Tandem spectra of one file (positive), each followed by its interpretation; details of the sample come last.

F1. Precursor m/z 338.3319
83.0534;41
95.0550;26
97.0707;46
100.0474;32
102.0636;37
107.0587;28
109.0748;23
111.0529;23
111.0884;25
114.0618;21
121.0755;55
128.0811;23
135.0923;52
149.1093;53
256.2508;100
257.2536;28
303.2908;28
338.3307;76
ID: By mass alone: 135.0923 C8H11N2+, 121.0755 C7H9N2+. Formula: undetermined. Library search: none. Observed at 6.4 min.

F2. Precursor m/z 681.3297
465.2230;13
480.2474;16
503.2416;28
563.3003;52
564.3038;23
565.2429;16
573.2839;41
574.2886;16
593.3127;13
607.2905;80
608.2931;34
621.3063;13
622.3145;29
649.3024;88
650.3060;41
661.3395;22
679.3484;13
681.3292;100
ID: Mass differences fit CH4O to 649.3024, C2H4O2 to 621.3063. Formula: undetermined. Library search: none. Observed at 6.3 min.

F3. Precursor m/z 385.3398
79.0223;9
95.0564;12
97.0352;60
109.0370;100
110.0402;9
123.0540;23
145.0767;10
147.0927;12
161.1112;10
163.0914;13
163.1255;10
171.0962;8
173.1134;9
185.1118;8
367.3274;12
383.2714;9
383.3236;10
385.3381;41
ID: Mass differences fit H2O to 367.3274. Formula: undetermined. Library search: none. Observed at 6.9 min.

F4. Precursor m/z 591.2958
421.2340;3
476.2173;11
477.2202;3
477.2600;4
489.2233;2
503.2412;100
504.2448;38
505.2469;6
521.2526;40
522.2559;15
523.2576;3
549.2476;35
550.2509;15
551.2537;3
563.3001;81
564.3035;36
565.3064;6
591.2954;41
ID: Mass differences fit CO to 563.3001, C3H6 to 549.2476. Formula: undetermined. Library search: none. Observed at 6.2 min.

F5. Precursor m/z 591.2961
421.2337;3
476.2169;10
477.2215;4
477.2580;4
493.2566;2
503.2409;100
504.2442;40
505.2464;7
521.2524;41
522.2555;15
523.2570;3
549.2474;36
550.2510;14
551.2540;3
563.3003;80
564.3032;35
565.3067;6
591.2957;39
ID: Mass differences fit CO to 563.3003, C3H6 to 549.2474. Formula: undetermined. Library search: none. Observed at 6.2 min.

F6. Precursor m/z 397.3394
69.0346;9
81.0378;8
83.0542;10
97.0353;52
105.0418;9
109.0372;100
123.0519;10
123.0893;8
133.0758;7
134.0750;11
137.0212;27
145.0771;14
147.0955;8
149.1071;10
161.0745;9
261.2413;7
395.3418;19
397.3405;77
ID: By mass alone: 149.1071 C9H13N2+, 133.0758 C8H9N2+. Formula: undetermined. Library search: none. Observed at 7.0 min.

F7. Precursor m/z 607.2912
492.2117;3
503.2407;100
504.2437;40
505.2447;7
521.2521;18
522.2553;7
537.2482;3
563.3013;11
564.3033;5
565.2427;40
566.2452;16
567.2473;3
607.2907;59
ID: Mass differences fit C3H6 to 565.2427, CO2 to 563.3013. Formula: undetermined. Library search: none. Observed at 6.2 min.

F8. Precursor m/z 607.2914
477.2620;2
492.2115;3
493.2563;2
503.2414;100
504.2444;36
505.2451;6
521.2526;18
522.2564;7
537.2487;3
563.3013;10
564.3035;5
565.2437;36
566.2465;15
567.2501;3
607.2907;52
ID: Mass differences fit C3H6 to 565.2437, CO2 to 563.3013. Formula: undetermined. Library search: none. Observed at 6.3 min.

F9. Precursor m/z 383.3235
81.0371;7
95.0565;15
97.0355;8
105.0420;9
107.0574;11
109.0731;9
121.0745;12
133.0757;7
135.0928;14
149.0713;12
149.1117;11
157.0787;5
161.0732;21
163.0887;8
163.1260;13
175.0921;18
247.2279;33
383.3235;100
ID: By mass alone: 133.0757 C8H9N2+. Formula: undetermined. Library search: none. Observed at 6.8 min.

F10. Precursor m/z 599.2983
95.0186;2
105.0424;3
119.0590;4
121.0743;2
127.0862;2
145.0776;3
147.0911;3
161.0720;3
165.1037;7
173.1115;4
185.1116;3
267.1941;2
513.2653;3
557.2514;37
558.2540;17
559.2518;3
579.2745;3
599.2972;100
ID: Mass differences fit C3H6 to 557.2514. By mass alone: 147.0911 C9H11N2+. Formula: undetermined. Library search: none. Observed at 6.4 min.

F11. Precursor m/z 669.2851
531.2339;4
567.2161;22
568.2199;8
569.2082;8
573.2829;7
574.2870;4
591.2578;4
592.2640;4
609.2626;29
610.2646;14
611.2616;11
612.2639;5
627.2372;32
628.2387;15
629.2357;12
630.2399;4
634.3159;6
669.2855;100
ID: Mass differences fit C3H6 to 627.2372, C2H4O2 to 609.2626. Formula: undetermined. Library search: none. Observed at 6.9 min.

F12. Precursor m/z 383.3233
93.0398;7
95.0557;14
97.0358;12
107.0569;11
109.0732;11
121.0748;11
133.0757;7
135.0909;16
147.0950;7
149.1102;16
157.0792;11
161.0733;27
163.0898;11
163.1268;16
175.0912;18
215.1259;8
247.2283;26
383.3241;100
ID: By mass alone: 133.0757 C8H9N2+. Formula: undetermined. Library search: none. Observed at 6.8 min.

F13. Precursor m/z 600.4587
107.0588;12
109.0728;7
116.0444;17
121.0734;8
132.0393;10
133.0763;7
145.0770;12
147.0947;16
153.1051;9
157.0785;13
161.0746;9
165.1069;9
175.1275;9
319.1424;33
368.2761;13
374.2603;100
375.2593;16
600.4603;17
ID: By mass alone: 133.0763 C8H9N2+. Formula: undetermined. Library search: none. Observed at 7.0 min.

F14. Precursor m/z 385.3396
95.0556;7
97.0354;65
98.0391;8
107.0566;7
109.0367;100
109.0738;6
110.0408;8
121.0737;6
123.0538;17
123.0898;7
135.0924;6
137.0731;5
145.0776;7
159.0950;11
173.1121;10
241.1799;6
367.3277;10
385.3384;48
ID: Mass differences fit H2O to 367.3277. Formula: undetermined. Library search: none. Observed at 6.9 min.

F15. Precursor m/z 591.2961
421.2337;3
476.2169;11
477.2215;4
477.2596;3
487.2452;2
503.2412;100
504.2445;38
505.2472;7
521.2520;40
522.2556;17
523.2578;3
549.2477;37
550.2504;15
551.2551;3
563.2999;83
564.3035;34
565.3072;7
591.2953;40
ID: Mass differences fit CO to 563.2999, C3H6 to 549.2477. Formula: undetermined. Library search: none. Observed at 6.3 min.

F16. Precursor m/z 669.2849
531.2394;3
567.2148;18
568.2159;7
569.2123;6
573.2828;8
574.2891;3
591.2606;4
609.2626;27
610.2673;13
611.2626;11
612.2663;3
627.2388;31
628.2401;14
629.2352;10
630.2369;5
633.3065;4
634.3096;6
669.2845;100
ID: Mass differences fit HCl to 633.3065, C2H4O2 to 609.2626. Formula: undetermined. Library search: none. Observed at 6.8 min.

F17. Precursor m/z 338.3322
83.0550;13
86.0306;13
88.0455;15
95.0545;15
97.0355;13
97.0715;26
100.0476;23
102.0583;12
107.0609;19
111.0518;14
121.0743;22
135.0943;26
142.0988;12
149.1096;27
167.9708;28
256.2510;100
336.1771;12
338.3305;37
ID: By mass alone: 107.0609 C6H7N2+. Formula: undetermined. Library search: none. Observed at 6.5 min.

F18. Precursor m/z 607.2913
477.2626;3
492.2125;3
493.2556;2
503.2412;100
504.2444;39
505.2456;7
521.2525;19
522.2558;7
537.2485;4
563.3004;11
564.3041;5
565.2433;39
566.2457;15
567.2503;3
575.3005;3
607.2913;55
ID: Mass differences fit C3H6 to 565.2433, CO2 to 563.3004. Formula: undetermined. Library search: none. Observed at 6.3 min.

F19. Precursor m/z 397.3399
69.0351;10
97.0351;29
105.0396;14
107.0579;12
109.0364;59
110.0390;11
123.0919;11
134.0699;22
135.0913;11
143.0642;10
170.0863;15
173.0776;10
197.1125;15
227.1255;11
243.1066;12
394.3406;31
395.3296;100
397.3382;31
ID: By mass alone: 135.0913 C8H11N2+, 123.0919 C7H11N2+. Formula: undetermined. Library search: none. Observed at 6.8 min.

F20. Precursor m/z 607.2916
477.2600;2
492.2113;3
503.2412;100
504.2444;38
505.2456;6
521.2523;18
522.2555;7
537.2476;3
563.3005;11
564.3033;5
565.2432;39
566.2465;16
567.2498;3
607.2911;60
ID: Mass differences fit C3H6 to 565.2432, CO2 to 563.3005. Formula: undetermined. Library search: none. Observed at 6.3 min.

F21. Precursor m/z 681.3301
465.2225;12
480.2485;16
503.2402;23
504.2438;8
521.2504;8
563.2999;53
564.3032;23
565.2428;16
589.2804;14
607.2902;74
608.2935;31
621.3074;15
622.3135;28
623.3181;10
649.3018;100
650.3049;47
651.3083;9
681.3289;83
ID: Mass differences fit CH4O to 649.3018, C2H4O2 to 621.3074. Formula: undetermined. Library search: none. Observed at 6.3 min.

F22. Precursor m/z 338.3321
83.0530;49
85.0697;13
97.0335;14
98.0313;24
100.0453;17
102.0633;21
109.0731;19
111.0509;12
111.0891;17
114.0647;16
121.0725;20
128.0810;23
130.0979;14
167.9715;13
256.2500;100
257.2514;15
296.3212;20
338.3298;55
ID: Mass differences fit C2H2O to 296.3212. Formula: undetermined. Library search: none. Observed at 6.5 min.

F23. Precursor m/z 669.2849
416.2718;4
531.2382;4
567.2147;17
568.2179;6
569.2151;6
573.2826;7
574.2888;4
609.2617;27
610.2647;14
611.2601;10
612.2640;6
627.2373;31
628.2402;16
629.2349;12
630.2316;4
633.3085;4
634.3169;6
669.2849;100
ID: Mass differences fit HCl to 633.3085, C3H6 to 627.2373, C2H4O2 to 609.2617. Formula: undetermined. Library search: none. Observed at 6.8 min.

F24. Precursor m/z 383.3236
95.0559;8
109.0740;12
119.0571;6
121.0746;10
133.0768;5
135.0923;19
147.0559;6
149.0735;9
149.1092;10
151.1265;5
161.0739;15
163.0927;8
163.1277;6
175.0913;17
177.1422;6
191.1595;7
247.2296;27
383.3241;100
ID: By mass alone: 135.0923 C8H11N2+. Formula: undetermined. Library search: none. Observed at 6.9 min.

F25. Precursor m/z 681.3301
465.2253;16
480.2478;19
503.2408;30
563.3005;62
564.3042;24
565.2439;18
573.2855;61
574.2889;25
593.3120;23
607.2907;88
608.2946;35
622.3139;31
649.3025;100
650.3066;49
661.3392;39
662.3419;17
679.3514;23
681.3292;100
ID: Mass differences fit CH4O to 649.3025. Formula: undetermined. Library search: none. Observed at 6.2 min.

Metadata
Species: Moorena bouillonii
MS platform: impact HD
This injection: material: cyanobacterial biomass; setting: American Samoa; extract: dichloromethane-methanol (2:1); shrimp association: shrimp; latitude and longitude as deposited: 14.33 S, 170.80 W
Study: Moorena bouillonii extracts
Repository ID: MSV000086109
